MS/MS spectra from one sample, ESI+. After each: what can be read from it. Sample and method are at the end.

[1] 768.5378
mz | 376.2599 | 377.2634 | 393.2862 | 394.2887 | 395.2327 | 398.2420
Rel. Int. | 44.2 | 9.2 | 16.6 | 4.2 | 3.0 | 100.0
assignment | C21H34N3O3+ | - | C21H37N4O3+ | - | - | -
Result: [2M+NH4]+ of C21H33N3O3; best candidate, uncertain: CC(C)(C)C(=O)Nc1cc(NC(=O)C(C)(C)C)cc(NC(=O)C(C)(C)C)c1. This ion alone may not settle the call. (p = 0.61). Elutes at 9.6 min.

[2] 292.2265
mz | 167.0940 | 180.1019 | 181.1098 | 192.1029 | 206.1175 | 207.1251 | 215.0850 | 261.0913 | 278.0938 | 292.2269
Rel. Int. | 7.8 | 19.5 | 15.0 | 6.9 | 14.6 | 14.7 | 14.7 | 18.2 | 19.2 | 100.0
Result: Ion C18H30NO2+, likely [M+H]+ of C18H29NO2; structure open. Elutes at 9.6 min.

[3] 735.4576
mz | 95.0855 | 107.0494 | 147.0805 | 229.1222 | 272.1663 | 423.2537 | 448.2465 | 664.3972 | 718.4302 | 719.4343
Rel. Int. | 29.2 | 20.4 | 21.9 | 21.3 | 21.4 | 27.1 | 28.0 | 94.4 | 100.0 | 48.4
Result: Losses from the precursor: NH3 to 718.4302. Low-mass fragments fit 107.0494 C7H7O+, 95.0855 C7H11+. Elutes at 9.7 min.

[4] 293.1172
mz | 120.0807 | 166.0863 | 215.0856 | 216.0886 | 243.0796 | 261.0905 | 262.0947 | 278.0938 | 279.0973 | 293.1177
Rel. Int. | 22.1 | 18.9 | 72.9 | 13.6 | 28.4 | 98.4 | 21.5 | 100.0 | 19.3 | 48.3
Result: Losses from the precursor: CH4O to 261.0905. Candidate ion formulas, none certain: C19H17O3+ (59% of fragment height). Under C19H17O3+: main product ions: 261.0905 C18H13O2+, 243.0796 C18H11O+, 215.0856 C17H11+. Elutes at 9.7 min.

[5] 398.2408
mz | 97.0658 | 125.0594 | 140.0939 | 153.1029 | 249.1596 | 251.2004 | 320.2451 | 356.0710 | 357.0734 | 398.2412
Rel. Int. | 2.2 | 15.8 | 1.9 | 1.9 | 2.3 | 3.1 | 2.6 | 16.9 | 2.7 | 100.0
assignment | - | C7H9O2+ | - | C8H13N2O+ | C14H21N2O2+ | C16H27O2+ | C19H32N2O2+• | - | - | C21H33N3NaO3+ precursor
Result: Composition C21H33N3NaO3+; not identified further. Class: Benzene and substituted derivatives. This ion alone may not settle the call. (p = 0.92). Elutes at 9.7 min.

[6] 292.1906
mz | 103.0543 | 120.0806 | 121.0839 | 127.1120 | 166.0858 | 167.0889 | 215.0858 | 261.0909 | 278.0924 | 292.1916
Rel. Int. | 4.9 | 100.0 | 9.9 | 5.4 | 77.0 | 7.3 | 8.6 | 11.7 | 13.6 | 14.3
assignment | C8H7+ | C8H10N+ | - | C8H15O+ | C9H12NO2+ | - | - | - | - | C17H26NO3+ precursor
Result: [M+H]+ of C17H25NO3; best candidate, uncertain: Phe-C8:0, CCCCCCCC(=O)NC(Cc1ccccc1)C(=O)O. Class: Carboxylic acids and derivatives. (p = 0.68). Elutes at 9.7 min.
Ranked candidates for C17H25NO3 [M+H]+: Phe-C8:0, CCCCCCCC(=O)NC(Cc1ccccc1)C(=O)O: 68% | none of these: 32%

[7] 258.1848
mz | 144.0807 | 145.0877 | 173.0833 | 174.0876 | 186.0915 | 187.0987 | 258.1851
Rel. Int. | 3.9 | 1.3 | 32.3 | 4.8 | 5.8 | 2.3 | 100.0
assignment | C10H10N+ | - | C11H11NO+• | - | C12H12NO+ (*CCc1[nH]c2ccccc2c(=O)c1C) | - | C17H24NO+ precursor
Result: Likely HMHQ, CCCCCCCc1[nH]c2ccccc2c(=O)c1C (C17H23NO, [M+H]+). Class: Quinolines and derivatives. (p = 0.83). Elutes at 9.8 min.
Ranked candidates for C17H23NO [M+H]+: HMHQ, CCCCCCCc1[nH]c2ccccc2c(=O)c1C: 83% | none of these: 17%

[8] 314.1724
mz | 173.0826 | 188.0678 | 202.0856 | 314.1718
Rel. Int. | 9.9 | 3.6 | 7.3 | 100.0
assignment | C11H11NO+• | C9H11NNaO2+ | C12H12NO2+ | C17H25NNaO3+ precursor
Result: [M+Na]+ of C17H25NO3; best candidate, uncertain: Phe-C8:0, CCCCCCCC(=O)NC(Cc1ccccc1)C(=O)O. Class: Carboxylic acids and derivatives. This ion alone may not settle the call. (p = 0.67). Elutes at 9.8 min.

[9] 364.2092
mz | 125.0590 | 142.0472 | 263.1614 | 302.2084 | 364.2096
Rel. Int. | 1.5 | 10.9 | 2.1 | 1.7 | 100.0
assignment | C7H9O2+ | C4H9NNaO3+ | C14H24NaO3+ | C17H29NNaO2+ (loss of CH2O3) | C18H31NNaO5+ precursor
Result: Ion formula probably C18H31NNaO5+. (p = 0.80). Elutes at 9.8 min.

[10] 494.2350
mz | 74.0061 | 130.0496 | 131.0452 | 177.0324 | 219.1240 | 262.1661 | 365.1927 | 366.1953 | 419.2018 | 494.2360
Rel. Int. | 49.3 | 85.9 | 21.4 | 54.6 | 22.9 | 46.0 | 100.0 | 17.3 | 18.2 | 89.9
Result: Losses from the precursor: C5H7NO3 to 365.1927. Low-mass fragments fit 130.0496 C5H8NO3+. Elutes at 9.8 min.

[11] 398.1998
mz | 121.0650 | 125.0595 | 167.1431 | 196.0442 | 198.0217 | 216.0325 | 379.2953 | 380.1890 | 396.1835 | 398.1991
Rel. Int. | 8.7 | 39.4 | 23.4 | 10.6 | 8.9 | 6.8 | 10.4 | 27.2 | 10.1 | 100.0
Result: Losses from the precursor: H2O to 380.1890. Low-mass fragments fit 167.1431 C11H19O+, 125.0595 C7H9O2+, 121.0650 C8H9O+. Candidate ion formulas, none certain: C20H32NO5S+ (77% of fragment height). Elutes at 9.9 min.

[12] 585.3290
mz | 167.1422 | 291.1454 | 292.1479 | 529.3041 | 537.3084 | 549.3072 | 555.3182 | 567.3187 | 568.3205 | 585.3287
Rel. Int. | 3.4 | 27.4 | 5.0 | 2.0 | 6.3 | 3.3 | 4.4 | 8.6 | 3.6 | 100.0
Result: Losses from the precursor: H2O to 567.3187, CH2O to 555.3182, 2 H2O to 549.3072. Elutes at 9.9 min.

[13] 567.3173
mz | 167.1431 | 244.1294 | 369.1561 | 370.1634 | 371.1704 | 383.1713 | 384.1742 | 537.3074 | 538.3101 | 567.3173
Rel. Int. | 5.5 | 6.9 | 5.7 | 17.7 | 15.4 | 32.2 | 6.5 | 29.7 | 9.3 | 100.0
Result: Losses from the precursor: CH2O to 537.3074. Low-mass fragments fit 167.1431 C11H19O+. Elutes at 10.0 min.

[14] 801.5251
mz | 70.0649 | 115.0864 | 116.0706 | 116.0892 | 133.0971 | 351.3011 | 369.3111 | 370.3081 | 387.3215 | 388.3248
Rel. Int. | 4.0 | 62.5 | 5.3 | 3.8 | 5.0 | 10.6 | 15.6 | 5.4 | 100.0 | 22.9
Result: Low-mass fragments fit 133.0971 C5H13N2O2+, 116.0706 C5H10NO2+, 115.0864 C5H11N2O+. Elutes at 10.2 min.

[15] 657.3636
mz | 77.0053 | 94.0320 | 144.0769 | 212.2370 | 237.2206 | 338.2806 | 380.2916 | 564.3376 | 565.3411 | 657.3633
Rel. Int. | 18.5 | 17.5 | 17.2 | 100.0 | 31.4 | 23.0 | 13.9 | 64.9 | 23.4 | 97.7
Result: Low-mass fragments fit 144.0769 C5H10N3O2+. Elutes at 10.2 min.

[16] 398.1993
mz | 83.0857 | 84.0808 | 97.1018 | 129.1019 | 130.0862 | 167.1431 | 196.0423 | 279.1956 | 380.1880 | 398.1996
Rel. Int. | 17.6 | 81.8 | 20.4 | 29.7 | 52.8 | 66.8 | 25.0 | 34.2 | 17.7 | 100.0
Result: Losses from the precursor: H2O to 380.1880. Low-mass fragments fit 167.1431 C11H19O+, 130.0862 C6H12NO2+, 129.1019 C6H13N2O+, 84.0808 C5H10N+, 83.0857 C6H11+. Candidate ion formulas, none certain: C20H32NO5S+ (82% of fragment height). Elutes at 10.3 min.

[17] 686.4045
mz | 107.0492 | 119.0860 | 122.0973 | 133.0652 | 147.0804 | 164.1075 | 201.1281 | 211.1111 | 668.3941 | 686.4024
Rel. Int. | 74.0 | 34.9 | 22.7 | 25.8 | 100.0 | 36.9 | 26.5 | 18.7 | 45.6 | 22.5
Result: Losses from the precursor: H2O to 668.3941. Low-mass fragments fit 119.0860 C9H11+, 107.0492 C7H7O+. Elutes at 10.3 min.

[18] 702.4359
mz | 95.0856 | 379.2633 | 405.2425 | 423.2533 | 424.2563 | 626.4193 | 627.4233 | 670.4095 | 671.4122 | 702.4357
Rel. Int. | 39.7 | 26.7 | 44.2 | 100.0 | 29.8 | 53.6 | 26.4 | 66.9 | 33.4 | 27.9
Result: Losses from the precursor: CH4O to 670.4095. Candidate ion formulas, none certain: C43H60NO7+ (90% of fragment height). The first would be C43H59NO7 as [M+H]+. Under C43H60NO7+: fragment formulas: 670.4095 C42H56NO6+, 626.4193 C41H56NO4+, 423.2533 C27H35O4+, 405.2425 C27H33O3+, 379.2633 C26H35O2+, 95.0856 C7H11+. Elutes at 10.4 min.

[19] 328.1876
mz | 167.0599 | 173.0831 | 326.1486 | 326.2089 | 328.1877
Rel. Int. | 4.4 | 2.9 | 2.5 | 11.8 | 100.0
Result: Ion formula probably C18H27NNaO3+. This ion alone may not settle the call. Elutes at 10.4 min.

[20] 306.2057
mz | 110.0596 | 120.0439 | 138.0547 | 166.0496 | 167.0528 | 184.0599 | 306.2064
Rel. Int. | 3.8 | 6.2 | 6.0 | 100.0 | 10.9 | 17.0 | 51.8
assignment | - | C7H6NO+ | C7H8NO2+ | C8H8NO3+ | - | - | C18H28NO3+ precursor
Result: Ion formula probably C18H28NO3+. (p = 0.76). Elutes at 10.4 min.

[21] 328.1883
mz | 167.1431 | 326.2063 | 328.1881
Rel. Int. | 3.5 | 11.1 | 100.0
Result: Ion formula probably C18H27NNaO3+. This ion alone may not settle the call. Elutes at 10.4 min.

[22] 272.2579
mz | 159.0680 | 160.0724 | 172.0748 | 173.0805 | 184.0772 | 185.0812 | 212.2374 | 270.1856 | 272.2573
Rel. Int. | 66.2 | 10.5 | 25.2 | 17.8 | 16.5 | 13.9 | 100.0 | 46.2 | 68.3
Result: Ion formula probably C16H34NO2+. Elutes at 10.4 min.

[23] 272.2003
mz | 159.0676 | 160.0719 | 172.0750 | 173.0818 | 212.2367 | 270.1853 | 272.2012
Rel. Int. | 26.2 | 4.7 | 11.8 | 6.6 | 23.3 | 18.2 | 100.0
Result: Ion C18H26NO+, likely [M+H]+ of C18H25NO; structure open. Elutes at 10.5 min.

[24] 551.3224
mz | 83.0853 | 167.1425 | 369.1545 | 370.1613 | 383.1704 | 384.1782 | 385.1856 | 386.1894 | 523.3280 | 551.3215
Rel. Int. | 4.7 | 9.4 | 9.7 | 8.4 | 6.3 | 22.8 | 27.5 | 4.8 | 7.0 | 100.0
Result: Losses from the precursor: CO to 523.3280. Low-mass fragments fit 167.1425 C11H19O+, 83.0853 C6H11+. Elutes at 10.5 min.

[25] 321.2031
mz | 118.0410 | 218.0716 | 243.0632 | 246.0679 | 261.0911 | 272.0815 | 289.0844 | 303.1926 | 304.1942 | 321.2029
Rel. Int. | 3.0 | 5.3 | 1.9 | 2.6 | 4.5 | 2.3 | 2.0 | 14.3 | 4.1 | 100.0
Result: Ion formula probably C17H30NaO4+. A better scan would help confirm this. Elutes at 10.5 min.

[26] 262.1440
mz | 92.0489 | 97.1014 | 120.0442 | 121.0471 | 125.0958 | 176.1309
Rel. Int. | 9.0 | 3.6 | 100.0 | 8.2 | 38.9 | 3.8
assignment | C6H6N+ | - | C7H6NO+ | - | C8H13O+ | -
Result: Ion C15H20NO3+, likely [M+H]+ of C15H19NO3; structure open. Class: Benzene and substituted derivatives. (p = 0.86). Elutes at 10.6 min.

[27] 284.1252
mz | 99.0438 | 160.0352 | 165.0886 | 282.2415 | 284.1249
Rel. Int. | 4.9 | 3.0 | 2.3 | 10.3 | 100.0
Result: Composition C15H19NNaO3+; not identified further. This ion alone may not settle the call. Elutes at 10.6 min.

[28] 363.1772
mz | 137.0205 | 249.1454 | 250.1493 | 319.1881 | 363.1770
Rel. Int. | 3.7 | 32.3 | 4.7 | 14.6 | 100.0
assignment | C5H6NaO3+ | C13H22NaO3+ | - | C17H28NaO4+ (loss of CO2) | C18H28NaO6+ precursor
Result: Ion C18H28NaO6+, likely [M+Na]+ of C18H28O6; structure open. (p = 0.81). Elutes at 10.6 min.

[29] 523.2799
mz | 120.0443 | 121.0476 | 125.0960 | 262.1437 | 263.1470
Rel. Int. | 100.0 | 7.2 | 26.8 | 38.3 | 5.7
assignment | C7H6NO+ | - | C8H13O+ | C15H20NO3+ | -
Result: Ion formula probably C30H39N2O6+. Class: Benzene and substituted derivatives. (p = 0.80). Elutes at 10.6 min.

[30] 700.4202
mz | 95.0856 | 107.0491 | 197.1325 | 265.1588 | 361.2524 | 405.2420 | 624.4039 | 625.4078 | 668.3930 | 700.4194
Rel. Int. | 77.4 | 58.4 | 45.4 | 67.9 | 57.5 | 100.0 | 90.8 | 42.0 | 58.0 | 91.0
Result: Losses from the precursor: CH4O to 668.3930. Candidate ion formulas, none certain: C43H58NO7+ (96% of fragment height). The first would be C43H57NO7 as [M+H]+. Under C43H58NO7+: fragment formulas: 668.3930 C42H54NO6+, 624.4039 C41H54NO4+, 405.2420 C27H33O3+, 361.2524 C26H33O+, 265.1588 C19H21O+, 197.1325 C15H17+, 107.0491 C7H7O+, 95.0856 C7H11+. Elutes at 10.7 min.

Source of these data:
Organism or sample type: Burkholderia
Instrument: impact
Sample metadata: extract: solid-phase extraction; strain: Burkholderia multivorans CF-1; medium: LB; time: 48 h
Data set: Burkholderia trimethoprim LB
